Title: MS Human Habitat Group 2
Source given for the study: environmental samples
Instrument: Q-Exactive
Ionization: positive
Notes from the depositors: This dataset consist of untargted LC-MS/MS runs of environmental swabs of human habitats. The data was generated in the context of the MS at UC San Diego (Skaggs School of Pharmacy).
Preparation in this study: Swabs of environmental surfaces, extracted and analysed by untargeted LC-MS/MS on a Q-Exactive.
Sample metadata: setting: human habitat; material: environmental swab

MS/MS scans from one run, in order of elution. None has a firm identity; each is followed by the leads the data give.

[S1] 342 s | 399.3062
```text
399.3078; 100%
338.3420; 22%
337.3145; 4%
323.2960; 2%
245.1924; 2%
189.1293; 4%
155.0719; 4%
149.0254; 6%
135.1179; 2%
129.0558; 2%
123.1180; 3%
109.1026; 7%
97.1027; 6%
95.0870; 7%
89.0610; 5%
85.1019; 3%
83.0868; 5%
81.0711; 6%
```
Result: Low-mass fragments fit 135.1179 C10H15+, 129.0558 C6H9O3+, 123.1180 C9H15+, 85.1019 C6H13+.

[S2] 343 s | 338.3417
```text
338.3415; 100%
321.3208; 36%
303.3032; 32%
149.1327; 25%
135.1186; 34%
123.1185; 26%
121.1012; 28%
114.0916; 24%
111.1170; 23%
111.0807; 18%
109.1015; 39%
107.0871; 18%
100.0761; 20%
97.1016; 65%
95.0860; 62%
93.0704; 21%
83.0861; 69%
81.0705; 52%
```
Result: C22H44NO+; most likely C22H43NO as [M+H]+. No structure assigned. Likely class: Fatty Acyls.
Assigned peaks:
- 338.3415 C22H44NO+ (precursor)
- 149.1327 C11H17+
- 121.1012 C9H13+
- 114.0916 C6H12NO+
- 111.1170 C8H15+
- 111.0807 C7H11O+
- 109.1015 C8H13+
- 100.0761 C5H10NO+
- 97.1016 C7H13+
- 95.0860 C7H11+
- 93.0704 C7H9+
- 83.0861 C6H11+
- 81.0705 C6H9+

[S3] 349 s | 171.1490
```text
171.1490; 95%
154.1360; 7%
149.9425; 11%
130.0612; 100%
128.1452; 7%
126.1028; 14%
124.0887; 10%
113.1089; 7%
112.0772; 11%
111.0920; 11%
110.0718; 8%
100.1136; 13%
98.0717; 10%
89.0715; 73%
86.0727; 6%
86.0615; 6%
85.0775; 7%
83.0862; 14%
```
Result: Ion formula probably C9H19N2O+.

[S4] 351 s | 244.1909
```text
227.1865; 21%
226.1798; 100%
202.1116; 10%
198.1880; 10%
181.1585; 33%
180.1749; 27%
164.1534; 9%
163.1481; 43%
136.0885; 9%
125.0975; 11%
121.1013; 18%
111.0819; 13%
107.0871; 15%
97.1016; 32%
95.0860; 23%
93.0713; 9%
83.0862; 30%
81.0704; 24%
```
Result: Composition C13H26NO3+; not identified further. Another ion of the same compound would help confirm this.
Assigned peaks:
- 180.1749 C12H22N+
- 163.1481 C12H19+
- 125.0975 C8H13O+
- 121.1013 C9H13+
- 111.0819 C7H11O+
- 97.1016 C7H13+
- 95.0860 C7H11+
- 93.0713 C7H9+
- 83.0862 C6H11+
- 81.0704 C6H9+

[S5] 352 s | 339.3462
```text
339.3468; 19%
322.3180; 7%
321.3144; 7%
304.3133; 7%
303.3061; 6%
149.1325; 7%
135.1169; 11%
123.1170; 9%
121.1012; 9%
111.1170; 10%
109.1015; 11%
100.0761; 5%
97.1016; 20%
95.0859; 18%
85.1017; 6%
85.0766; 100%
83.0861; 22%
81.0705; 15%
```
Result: Ion formula probably C22H44NO+. What was isolated is the M+1 isotope of that ion.

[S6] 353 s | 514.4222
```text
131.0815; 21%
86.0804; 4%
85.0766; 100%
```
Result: Low-mass fragments fit 131.0815 C5H11N2O2+, 85.0766 C4H9N2+.

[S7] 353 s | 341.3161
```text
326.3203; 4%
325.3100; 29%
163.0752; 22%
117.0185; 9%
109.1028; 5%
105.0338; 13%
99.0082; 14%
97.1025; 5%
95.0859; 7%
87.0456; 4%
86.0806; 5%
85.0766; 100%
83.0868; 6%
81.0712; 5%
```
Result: Ion formula probably C20H41N2O2+. This spectrum alone may not be enough to confirm it.
Assigned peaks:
- 105.0338 C7H5O+
- 97.1025 C7H13+
- 95.0859 C7H11+
- 85.0766 C4H9N2+
- 83.0868 C6H11+
- 81.0712 C6H9+

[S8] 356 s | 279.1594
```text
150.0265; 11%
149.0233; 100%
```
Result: C16H23O4+; most likely C16H22O4 as [M+H]+. No structure assigned.
Candidates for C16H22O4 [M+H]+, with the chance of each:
- 0.30 Dibutyl phthalate, CCCCOC(=O)c1ccccc1C(=O)OCCCC
- 0.08 Diisobutyl phthalate, CC(C)COC(=O)c1ccccc1C(=O)OCC(C)C
- 0.62 something else
Assigned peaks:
- 149.0233 C8H5O3+
